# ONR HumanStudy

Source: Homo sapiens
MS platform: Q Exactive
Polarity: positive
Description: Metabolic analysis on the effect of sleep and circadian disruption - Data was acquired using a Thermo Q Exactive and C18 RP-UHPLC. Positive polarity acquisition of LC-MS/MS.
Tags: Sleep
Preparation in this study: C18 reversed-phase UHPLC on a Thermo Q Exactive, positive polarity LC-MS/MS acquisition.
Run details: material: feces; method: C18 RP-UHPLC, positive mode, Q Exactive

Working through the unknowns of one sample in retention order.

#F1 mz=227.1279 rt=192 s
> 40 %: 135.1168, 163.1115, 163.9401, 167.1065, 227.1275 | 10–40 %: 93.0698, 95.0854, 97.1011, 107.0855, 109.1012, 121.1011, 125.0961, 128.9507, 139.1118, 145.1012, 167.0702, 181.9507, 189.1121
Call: Ion C12H19O4+, likely [M+H]+ of C12H18O4; structure open. Estimated probability 0.82.
Peak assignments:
- m/z 93.0698 C7H9+
- m/z 95.0854 C7H11+
- m/z 97.1011 C7H13+
- m/z 107.0855 C8H11+
- m/z 109.1012 C8H13+
- m/z 135.1168 C10H15+ (loss of C2H4O4)
- m/z 139.1118 C9H15O+ (loss of C3H4O3)
- m/z 145.1012 C11H13+ (loss of CH6O4)
- m/z 163.1115 C11H15O+ (loss of CH2O2 + H2O)
- m/z 167.0702 C9H11O3+ (loss of C3H8O)
- m/z 167.1065 C10H15O2+ (loss of C2H4O2)
- m/z 189.1121 C9H17O4+ (loss of C3H2)
- m/z 227.1275 C12H19O4+ precursor

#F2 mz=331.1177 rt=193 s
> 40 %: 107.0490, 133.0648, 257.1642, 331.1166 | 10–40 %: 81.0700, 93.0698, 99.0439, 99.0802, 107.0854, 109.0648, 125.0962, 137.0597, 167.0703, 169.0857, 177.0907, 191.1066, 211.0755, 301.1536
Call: Tentative composition C18H19O6+. Estimated probability 0.55.
Peak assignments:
- m/z 81.0700 C6H9+
- m/z 93.0698 C7H9+
- m/z 99.0439 C5H7O2+
- m/z 99.0802 C6H11O+
- m/z 107.0490 C7H7O+
- m/z 107.0854 C8H11+
- m/z 109.0648 C7H9O+
- m/z 133.0648 C9H9O+
- m/z 137.0597 C8H9O2+
- m/z 167.0703 C9H11O3+
- m/z 169.0857 C9H13O3+
- m/z 177.0907 C11H13O2+
- m/z 191.1066 C12H15O2+
- m/z 211.0755 C14H11O2+
- m/z 331.1166 C18H19O6+ precursor

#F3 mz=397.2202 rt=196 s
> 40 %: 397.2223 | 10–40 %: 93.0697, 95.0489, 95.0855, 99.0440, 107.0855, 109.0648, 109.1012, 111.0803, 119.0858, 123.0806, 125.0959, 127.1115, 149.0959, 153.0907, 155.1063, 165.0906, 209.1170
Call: Tentative composition C19H34NaO7+. This ion alone may not settle the call. Estimated probability 0.77.
Peak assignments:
- m/z 93.0697 C7H9+
- m/z 95.0489 C6H7O+
- m/z 95.0855 C7H11+
- m/z 99.0440 C5H7O2+
- m/z 107.0855 C8H11+
- m/z 109.0648 C7H9O+
- m/z 109.1012 C8H13+
- m/z 111.0803 C7H11O+
- m/z 119.0858 C9H11+
- m/z 127.1115 C8H15O+
- m/z 153.0907 C9H13O2+
- m/z 155.1063 C9H15O2+
- m/z 165.0906 C10H13O2+
- m/z 209.1170 C12H17O3+
- m/z 397.2223 C19H34NaO7+ precursor

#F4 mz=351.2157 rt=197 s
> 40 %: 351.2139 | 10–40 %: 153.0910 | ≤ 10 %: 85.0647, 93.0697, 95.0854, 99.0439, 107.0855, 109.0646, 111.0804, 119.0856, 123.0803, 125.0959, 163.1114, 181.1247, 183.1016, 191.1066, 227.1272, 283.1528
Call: Ion C20H31O5+, likely [M+H]+ of C20H30O5; structure open. Estimated probability 0.72.
Peak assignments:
- m/z 85.0647 C5H9O+
- m/z 93.0697 C7H9+
- m/z 95.0854 C7H11+
- m/z 99.0439 C5H7O2+
- m/z 107.0855 C8H11+
- m/z 109.0646 C7H9O+
- m/z 111.0804 C7H11O+
- m/z 119.0856 C9H11+
- m/z 153.0910 C9H13O2+
- m/z 163.1114 C11H15O+
- m/z 183.1016 C10H15O3+
- m/z 191.1066 C12H15O2+
- m/z 227.1272 C12H19O4+
- m/z 283.1528 C15H23O5+ (loss of C5H8)
- m/z 351.2139 C20H31O5+ precursor

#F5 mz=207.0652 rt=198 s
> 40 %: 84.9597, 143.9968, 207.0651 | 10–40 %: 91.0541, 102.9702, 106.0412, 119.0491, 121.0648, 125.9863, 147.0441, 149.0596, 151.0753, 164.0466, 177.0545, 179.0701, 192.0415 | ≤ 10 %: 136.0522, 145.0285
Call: Tentative composition C11H11O4+. Estimated probability 0.71.
Peak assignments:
- m/z 91.0541 C7H7+
- m/z 119.0491 C8H7O+ (loss of C3H4O3)
- m/z 121.0648 C8H9O+ (loss of C3H2O3)
- m/z 145.0285 C9H5O2+ (loss of C2H6O2)
- m/z 147.0441 C9H7O2+ (loss of C2H4O2)
- m/z 149.0596 C9H9O2+ (loss of C2H2O2)
- m/z 151.0753 C9H11O2+ (loss of C2O2)
- m/z 177.0545 C10H9O3+ (loss of CH2O)
- m/z 179.0701 C10H11O3+ (loss of CO)
- m/z 207.0651 C11H11O4+ precursor

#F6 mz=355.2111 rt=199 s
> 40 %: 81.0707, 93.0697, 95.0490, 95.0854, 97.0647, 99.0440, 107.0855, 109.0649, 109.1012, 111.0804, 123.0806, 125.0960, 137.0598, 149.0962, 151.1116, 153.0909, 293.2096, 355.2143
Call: Ion C19H31O6+, likely [M+H]+ of C19H30O6; structure open. Estimated probability 0.82.
Peak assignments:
- m/z 81.0707 C6H9+
- m/z 93.0697 C7H9+
- m/z 95.0490 C6H7O+
- m/z 95.0854 C7H11+
- m/z 97.0647 C6H9O+
- m/z 99.0440 C5H7O2+
- m/z 107.0855 C8H11+
- m/z 109.0649 C7H9O+
- m/z 109.1012 C8H13+
- m/z 111.0804 C7H11O+
- m/z 137.0598 C8H9O2+
- m/z 151.1116 C10H15O+
- m/z 153.0909 C9H13O2+
- m/z 293.2096 C18H29O3+ (loss of CH2O3)
- m/z 355.2143 C19H31O6+ precursor

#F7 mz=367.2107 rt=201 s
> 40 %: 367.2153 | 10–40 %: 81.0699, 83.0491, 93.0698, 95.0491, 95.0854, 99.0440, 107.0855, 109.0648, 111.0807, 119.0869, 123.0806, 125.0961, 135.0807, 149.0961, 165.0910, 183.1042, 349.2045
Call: By mass alone: 107.0855 C8H11+, 95.0854 C7H11+, 93.0698 C7H9+, 81.0699 C6H9+. Candidate ion formulas, none certain: C20H31O6+, score 0.36. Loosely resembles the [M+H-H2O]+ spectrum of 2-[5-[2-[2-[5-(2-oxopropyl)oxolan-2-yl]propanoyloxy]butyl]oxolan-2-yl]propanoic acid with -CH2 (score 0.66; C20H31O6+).

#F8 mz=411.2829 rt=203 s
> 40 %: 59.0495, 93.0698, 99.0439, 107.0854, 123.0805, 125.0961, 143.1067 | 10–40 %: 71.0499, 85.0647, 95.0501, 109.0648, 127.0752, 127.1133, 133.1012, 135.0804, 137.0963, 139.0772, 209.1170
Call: By mass alone: 133.1012 C10H13+, 107.0854 C8H11+, 95.0501 C6H7O+, 93.0698 C7H9+, 71.0499 C4H7O+, 59.0495 C3H7O+. Candidate ion formulas, none certain: C22H39N2O5+, score 0.11.

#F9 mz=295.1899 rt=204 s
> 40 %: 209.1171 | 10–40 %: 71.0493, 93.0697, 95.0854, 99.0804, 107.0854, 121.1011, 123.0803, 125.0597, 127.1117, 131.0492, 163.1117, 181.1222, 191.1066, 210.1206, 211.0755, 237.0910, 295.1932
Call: Ion C17H27O4+, likely [M+H]+ of C17H26O4; structure open. Estimated probability 0.87.
Peak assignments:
- m/z 71.0493 C4H7O+
- m/z 93.0697 C7H9+
- m/z 95.0854 C7H11+
- m/z 99.0804 C6H11O+
- m/z 107.0854 C8H11+
- m/z 125.0597 C7H9O2+
- m/z 127.1117 C8H15O+
- m/z 131.0492 C9H7O+
- m/z 163.1117 C11H15O+
- m/z 181.1222 C11H17O2+
- m/z 191.1066 C12H15O2+
- m/z 209.1171 C12H17O3+ (loss of C5H10O)
- m/z 295.1932 C17H27O4+ precursor

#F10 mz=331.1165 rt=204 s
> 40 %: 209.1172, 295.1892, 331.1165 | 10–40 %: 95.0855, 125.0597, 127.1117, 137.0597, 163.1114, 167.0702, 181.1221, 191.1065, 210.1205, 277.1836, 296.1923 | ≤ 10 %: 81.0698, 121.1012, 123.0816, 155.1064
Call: Tentative composition C18H19O6+. A better scan would help confirm this.

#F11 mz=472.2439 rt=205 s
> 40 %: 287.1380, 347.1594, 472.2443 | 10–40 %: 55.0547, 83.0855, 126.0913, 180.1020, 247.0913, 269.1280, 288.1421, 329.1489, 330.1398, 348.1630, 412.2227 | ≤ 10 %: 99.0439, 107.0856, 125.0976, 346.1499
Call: Tentative composition C25H34N3O6+. Estimated probability 0.59.
Peak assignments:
- m/z 55.0547 C4H7+
- m/z 83.0855 C6H11+
- m/z 99.0439 C5H7O2+
- m/z 107.0856 C8H11+
- m/z 126.0913 C7H12NO+
- m/z 180.1020 C10H14NO2+
- m/z 247.0913 C9H15N2O6+
- m/z 269.1280 C16H17N2O2+
- m/z 287.1380 C16H19N2O3+
- m/z 329.1489 C18H21N2O4+
- m/z 347.1594 C18H23N2O5+
- m/z 412.2227 C23H30N3O4+ (loss of C2H4O2)
- m/z 472.2443 C25H34N3O6+ precursor

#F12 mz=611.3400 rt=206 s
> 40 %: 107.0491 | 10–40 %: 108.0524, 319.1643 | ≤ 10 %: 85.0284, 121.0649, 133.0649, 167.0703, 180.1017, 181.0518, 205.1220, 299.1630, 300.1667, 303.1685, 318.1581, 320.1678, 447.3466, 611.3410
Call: Tentative composition C33H47N4O7+. A better scan would help confirm this. Estimated probability 0.57.
Peak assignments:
- m/z 107.0491 C7H7O+
- m/z 167.0703 C9H11O3+
- m/z 180.1017 C10H14NO2+
- m/z 299.1630 C19H23O3+
- m/z 319.1643 C17H23N2O4+
- m/z 611.3410 C33H47N4O7+ precursor

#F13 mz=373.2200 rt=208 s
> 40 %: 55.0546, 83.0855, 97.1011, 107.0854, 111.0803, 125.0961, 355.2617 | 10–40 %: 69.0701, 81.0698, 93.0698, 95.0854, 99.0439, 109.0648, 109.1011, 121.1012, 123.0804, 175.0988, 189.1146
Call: Tentative composition C19H33O7+. A better scan would help confirm this. Estimated probability 0.86.
Peak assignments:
- m/z 55.0546 C4H7+
- m/z 69.0701 C5H9+
- m/z 81.0698 C6H9+
- m/z 83.0855 C6H11+
- m/z 93.0698 C7H9+
- m/z 95.0854 C7H11+
- m/z 97.1011 C7H13+
- m/z 99.0439 C5H7O2+
- m/z 107.0854 C8H11+
- m/z 109.0648 C7H9O+
- m/z 109.1011 C8H13+
- m/z 111.0803 C7H11O+

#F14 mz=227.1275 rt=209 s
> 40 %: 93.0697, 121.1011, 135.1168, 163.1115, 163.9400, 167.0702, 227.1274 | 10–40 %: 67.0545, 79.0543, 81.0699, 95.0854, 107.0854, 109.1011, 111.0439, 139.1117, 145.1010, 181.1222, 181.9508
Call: Composition C12H19O4+; not identified further. A better scan would help confirm this. Estimated probability 0.95.
Peak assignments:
- m/z 67.0545 C5H7+
- m/z 79.0543 C6H7+
- m/z 81.0699 C6H9+
- m/z 93.0697 C7H9+
- m/z 95.0854 C7H11+
- m/z 107.0854 C8H11+
- m/z 109.1011 C8H13+
- m/z 111.0439 C6H7O2+
- m/z 135.1168 C10H15+ (loss of C2H4O4)
- m/z 139.1117 C9H15O+ (loss of C3H4O3)
- m/z 145.1010 C11H13+ (loss of CH6O4)
- m/z 163.1115 C11H15O+ (loss of CH2O2 + H2O)
- m/z 167.0702 C9H11O3+ (loss of C3H8O)
- m/z 181.1222 C11H17O2+ (loss of CH2O2)
- m/z 227.1274 C12H19O4+ precursor

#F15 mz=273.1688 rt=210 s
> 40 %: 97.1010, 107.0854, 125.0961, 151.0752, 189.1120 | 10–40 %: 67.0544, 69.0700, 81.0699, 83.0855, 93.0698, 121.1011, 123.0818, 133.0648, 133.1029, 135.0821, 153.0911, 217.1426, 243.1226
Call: Ion C14H25O5+, likely [M+H]+ of C14H24O5; structure open. Estimated probability 0.79.
Peak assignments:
- m/z 67.0544 C5H7+
- m/z 69.0700 C5H9+
- m/z 81.0699 C6H9+
- m/z 83.0855 C6H11+
- m/z 93.0698 C7H9+
- m/z 97.1010 C7H13+
- m/z 107.0854 C8H11+
- m/z 133.0648 C9H9O+
- m/z 153.0911 C9H13O2+
- m/z 189.1120 C9H17O4+ (loss of C5H8O)
- m/z 217.1426 C11H21O4+ (loss of C3H4O)
- m/z 243.1226 C12H19O5+ (loss of C2H6)

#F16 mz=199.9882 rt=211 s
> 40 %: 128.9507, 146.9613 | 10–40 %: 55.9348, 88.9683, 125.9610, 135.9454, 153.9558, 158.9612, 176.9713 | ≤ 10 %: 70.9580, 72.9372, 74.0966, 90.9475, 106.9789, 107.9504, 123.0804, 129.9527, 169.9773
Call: Reads as inorganic or metal-containing ion. Estimated probability 0.80.

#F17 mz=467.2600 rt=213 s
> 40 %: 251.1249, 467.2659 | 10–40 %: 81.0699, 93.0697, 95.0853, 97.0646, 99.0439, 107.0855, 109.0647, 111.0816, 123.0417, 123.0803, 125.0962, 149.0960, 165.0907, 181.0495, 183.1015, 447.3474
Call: By mass alone: 111.0816 C7H11O+, 107.0855 C8H11+, 95.0853 C7H11+, 93.0697 C7H9+, 81.0699 C6H9+. Candidate ion formulas, none certain: C20H39N2O10+, score 0.16.

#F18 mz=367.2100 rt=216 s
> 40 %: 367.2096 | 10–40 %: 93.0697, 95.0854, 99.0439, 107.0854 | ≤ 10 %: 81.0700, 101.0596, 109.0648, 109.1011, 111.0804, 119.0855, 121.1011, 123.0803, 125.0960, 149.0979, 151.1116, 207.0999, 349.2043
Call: Tentative composition C20H31O6+. Estimated probability 0.67.
Peak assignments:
- m/z 81.0700 C6H9+
- m/z 93.0697 C7H9+
- m/z 95.0854 C7H11+
- m/z 99.0439 C5H7O2+
- m/z 101.0596 C5H9O2+
- m/z 107.0854 C8H11+
- m/z 109.0648 C7H9O+
- m/z 109.1011 C8H13+
- m/z 111.0804 C7H11O+
- m/z 119.0855 C9H11+
- m/z 151.1116 C10H15O+
- m/z 207.0999 C12H15O3+
- m/z 367.2096 C20H31O6+ precursor

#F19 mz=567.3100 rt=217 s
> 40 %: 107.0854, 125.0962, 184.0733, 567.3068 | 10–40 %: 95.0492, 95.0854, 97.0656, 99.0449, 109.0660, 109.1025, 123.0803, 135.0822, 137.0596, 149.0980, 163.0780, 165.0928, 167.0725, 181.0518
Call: By mass alone: 109.1025 C8H13+, 109.0660 C7H9O+, 107.0854 C8H11+, 99.0449 C5H7O2+, 97.0656 C6H9O+, 95.0854 C7H11+.

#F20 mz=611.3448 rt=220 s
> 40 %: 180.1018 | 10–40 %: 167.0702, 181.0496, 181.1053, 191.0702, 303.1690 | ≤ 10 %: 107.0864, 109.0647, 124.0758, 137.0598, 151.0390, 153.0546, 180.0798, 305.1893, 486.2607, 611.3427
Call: Tentative composition C33H47N4O7+. A better scan would help confirm this. Estimated probability 0.61.
Peak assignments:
- m/z 137.0598 C8H9O2+
- m/z 151.0390 C8H7O3+
- m/z 153.0546 C8H9O3+
- m/z 167.0702 C9H11O3+
- m/z 180.1018 C10H14NO2+
- m/z 191.0702 C11H11O3+
- m/z 303.1690 C17H23N2O3+
- m/z 611.3427 C33H47N4O7+ precursor

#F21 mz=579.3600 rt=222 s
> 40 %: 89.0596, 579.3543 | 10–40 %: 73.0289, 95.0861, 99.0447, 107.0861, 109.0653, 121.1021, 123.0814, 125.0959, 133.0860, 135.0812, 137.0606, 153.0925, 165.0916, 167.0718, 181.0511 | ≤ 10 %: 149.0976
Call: By mass alone: 135.0812 C9H11O+, 107.0861 C8H11+, 95.0861 C7H11+, 89.0596 C4H9O2+, 73.0289 C3H5O2+.

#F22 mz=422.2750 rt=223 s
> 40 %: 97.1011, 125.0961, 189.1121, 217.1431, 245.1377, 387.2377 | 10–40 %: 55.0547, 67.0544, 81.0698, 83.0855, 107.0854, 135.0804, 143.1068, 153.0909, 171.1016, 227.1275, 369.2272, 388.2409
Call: Tentative composition C20H40NO8+.
Peak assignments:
- m/z 55.0547 C4H7+
- m/z 67.0544 C5H7+
- m/z 81.0698 C6H9+
- m/z 83.0855 C6H11+
- m/z 97.1011 C7H13+
- m/z 107.0854 C8H11+
- m/z 135.0804 C9H11O+
- m/z 143.1068 C8H15O2+
- m/z 153.0909 C9H13O2+
- m/z 171.1016 C9H15O3+
- m/z 189.1121 C9H17O4+
- m/z 217.1431 C11H21O4+
- m/z 227.1275 C12H19O4+
- m/z 245.1377 C12H21O5+
- m/z 369.2272 C20H33O6+ (loss of 2 H2O + NH3)
- m/z 387.2377 C20H35O7+ (loss of H2O + NH3)

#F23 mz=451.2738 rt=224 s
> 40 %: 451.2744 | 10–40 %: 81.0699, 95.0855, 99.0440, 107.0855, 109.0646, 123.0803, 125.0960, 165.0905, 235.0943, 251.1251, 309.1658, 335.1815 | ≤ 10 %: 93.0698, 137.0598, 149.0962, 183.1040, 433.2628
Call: Mass differences fit H2O to 433.2628. By mass alone: 107.0855 C8H11+, 95.0855 C7H11+, 93.0698 C7H9+, 81.0699 C6H9+. Candidate ion formulas, none certain: C19H39N4O8+, score 0.13.

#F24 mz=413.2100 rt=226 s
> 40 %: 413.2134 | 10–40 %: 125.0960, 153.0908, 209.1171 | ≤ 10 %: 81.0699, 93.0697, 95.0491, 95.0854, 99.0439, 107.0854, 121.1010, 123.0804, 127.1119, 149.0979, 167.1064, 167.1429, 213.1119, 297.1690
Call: By mass alone: 107.0854 C8H11+, 95.0854 C7H11+, 93.0697 C7H9+, 81.0699 C6H9+. Candidate ion formulas, none certain: C20H33N2O5S+, score 0.17.

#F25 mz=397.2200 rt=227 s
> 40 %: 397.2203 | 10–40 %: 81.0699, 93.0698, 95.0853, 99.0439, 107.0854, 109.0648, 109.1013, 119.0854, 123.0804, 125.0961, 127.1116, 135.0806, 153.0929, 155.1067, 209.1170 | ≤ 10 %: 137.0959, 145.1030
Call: Tentative composition C19H34NaO7+. This ion alone may not settle the call. Estimated probability 0.75.
Peak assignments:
- m/z 81.0699 C6H9+
- m/z 93.0698 C7H9+
- m/z 95.0853 C7H11+
- m/z 99.0439 C5H7O2+
- m/z 107.0854 C8H11+
- m/z 109.0648 C7H9O+
- m/z 109.1013 C8H13+
- m/z 119.0854 C9H11+
- m/z 127.1116 C8H15O+
- m/z 135.0806 C9H11O+
- m/z 137.0959 C9H13O+
- m/z 155.1067 C9H15O2+
- m/z 209.1170 C12H17O3+
- m/z 397.2203 C19H34NaO7+ precursor
